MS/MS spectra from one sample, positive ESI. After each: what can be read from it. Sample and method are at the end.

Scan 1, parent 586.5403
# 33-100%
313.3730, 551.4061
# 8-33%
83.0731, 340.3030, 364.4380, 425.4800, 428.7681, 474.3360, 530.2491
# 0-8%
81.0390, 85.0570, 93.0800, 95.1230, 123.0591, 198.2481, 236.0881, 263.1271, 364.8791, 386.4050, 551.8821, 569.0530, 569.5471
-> Tentative composition C35H72NO5+. Retention time: 1849 s.

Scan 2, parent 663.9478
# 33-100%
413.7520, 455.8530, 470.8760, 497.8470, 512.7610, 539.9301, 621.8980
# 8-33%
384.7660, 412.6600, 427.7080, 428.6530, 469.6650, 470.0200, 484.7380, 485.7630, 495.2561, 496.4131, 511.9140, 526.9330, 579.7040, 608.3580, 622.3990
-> Reads as inorganic or metal-containing ion. Estimated probability 0.65. Retention time: 1852 s.

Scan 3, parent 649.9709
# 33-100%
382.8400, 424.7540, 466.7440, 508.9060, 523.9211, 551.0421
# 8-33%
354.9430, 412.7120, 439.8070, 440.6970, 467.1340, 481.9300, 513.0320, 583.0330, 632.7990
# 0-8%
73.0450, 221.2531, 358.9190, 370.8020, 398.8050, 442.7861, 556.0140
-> Reads as inorganic or metal-containing ion. Estimated probability 0.65. Retention time: 1852 s.

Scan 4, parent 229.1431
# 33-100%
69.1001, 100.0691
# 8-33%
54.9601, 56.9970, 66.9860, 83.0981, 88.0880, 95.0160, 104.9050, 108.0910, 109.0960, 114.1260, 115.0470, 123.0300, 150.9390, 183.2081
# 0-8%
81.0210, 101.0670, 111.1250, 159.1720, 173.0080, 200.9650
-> No confident match or formula. Retention time: 1851 s.

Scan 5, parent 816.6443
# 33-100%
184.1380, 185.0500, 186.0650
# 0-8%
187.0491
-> Tentative composition C46H91NO8P+. This scan alone may not settle the call. Retention time: 1850 s.

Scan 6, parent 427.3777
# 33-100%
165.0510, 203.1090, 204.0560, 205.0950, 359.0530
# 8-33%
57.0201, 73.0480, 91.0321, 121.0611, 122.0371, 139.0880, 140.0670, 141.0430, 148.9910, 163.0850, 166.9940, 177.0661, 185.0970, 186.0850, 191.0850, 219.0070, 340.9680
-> The ion is C26H51O4+. This scan alone may not settle the call. Much of the strong signal is not assigned to this ion. Retention time: 1851 s.

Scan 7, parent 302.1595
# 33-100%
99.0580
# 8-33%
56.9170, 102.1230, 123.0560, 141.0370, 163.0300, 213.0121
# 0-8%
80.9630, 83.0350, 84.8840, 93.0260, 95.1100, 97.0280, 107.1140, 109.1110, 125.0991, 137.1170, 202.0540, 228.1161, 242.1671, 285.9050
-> The ion is C14H24NO6+. This scan alone may not settle the call. Much of the strong signal is not assigned to this ion. Retention time: 1851 s.

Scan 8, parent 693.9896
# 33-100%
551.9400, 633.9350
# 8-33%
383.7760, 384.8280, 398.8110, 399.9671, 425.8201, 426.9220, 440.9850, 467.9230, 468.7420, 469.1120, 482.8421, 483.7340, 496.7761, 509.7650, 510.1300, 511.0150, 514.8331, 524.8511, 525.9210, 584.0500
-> Reads as inorganic or metal-containing ion. Estimated probability 0.65. Retention time: 1852 s.

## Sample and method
Source: Homo sapiens
MS platform: Orbitrap Eclipse
Material: plasma (NIST SRM 1950 reference material)
Method: MS/MS in quadrupole linear ion trap
Dataset: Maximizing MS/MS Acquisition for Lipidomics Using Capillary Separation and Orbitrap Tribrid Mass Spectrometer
Tags: lipidomics, nanoLC, tribrid instrument
